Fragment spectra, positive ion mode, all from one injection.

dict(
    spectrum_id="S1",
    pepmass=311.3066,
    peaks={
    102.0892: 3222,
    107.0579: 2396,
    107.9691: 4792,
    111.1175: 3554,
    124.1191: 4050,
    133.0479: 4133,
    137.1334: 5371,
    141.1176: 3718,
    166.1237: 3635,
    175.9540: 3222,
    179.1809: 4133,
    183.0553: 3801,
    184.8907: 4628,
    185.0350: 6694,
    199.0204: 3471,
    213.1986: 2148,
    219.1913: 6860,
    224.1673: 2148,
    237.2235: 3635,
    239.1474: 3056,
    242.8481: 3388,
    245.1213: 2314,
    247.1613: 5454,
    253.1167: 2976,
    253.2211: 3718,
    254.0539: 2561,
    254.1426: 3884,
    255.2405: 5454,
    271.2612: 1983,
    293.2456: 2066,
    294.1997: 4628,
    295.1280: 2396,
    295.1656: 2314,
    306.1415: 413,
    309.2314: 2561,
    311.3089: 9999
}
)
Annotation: Fragments with one fitting formula: 137.1334 C10H17+, 111.1175 C8H15+. Formula: undetermined. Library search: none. It comes off at 517 s.

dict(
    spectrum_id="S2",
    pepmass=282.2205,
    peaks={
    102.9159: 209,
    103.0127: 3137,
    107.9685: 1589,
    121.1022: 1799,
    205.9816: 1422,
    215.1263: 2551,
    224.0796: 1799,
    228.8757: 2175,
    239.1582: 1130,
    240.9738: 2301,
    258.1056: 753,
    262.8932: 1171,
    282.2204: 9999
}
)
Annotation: Tentative composition C20H28N+. A better scan would help confirm this. It comes off at 537 s.

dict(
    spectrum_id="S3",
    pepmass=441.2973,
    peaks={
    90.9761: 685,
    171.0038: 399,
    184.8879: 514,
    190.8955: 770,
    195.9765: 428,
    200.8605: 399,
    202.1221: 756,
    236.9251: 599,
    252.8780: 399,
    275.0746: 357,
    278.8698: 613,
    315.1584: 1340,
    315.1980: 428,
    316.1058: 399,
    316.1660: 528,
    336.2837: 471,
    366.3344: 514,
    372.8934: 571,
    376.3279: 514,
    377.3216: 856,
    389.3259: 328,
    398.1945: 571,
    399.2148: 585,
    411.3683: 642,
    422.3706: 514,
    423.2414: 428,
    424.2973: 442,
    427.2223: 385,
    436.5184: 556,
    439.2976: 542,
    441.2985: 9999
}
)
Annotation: Tentative composition C26H42NaO4+. Another ion of the same compound would help confirm this. It comes off at 537 s.

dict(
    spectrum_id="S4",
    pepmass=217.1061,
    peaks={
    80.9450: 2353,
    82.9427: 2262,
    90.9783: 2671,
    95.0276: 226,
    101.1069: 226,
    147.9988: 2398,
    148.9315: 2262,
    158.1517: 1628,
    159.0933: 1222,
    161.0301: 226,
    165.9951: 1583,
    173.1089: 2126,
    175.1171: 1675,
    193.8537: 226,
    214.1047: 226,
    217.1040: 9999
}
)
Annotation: Reads as inorganic or metal-containing ion. A better scan would help confirm this. (p = 0.77). It comes off at 562 s.

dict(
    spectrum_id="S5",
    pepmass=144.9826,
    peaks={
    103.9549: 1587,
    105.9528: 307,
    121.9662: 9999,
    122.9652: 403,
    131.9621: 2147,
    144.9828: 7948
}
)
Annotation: Probably not a sample metabolite as such: iron adduct ion, FeC3H7NO2+. A better scan would help confirm this. (p = 0.93). It comes off at 563 s.

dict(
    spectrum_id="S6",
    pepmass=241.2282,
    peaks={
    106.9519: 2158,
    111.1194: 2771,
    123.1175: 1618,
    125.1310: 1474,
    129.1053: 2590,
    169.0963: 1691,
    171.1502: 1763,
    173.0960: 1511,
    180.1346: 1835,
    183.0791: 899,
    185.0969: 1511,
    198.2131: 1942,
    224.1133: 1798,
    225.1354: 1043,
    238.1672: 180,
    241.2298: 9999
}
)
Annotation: Tentative composition C14H29N2O+. A better scan would help confirm this. It comes off at 570 s.

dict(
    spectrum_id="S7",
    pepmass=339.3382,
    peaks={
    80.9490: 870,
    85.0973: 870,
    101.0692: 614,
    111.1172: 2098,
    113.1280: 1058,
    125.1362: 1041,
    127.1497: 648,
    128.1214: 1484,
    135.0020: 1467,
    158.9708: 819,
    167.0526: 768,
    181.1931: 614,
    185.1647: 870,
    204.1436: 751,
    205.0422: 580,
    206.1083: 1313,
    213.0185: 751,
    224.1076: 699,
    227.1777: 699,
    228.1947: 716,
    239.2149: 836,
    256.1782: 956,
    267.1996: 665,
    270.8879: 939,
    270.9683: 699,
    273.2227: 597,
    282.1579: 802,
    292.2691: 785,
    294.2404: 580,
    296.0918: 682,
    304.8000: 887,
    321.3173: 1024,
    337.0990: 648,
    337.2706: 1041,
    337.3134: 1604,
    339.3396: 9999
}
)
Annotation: Fragments with one fitting formula: 127.1497 C9H19+, 111.1172 C8H15+. Formula: undetermined. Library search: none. It comes off at 578 s.

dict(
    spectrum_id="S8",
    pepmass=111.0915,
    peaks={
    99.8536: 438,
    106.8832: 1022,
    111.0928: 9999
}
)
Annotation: Tentative composition C6H11N2+. A better scan would help confirm this. It comes off at 584 s.

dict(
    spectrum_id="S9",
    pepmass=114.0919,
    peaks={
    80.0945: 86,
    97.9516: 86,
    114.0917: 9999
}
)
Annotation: Composition C6H12NO+; not identified further. A better scan would help confirm this. It comes off at 592 s.

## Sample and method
Acquired on: maXis
Run type: blank
Method: C18 reversed-phase, positive mode, maXis
Title: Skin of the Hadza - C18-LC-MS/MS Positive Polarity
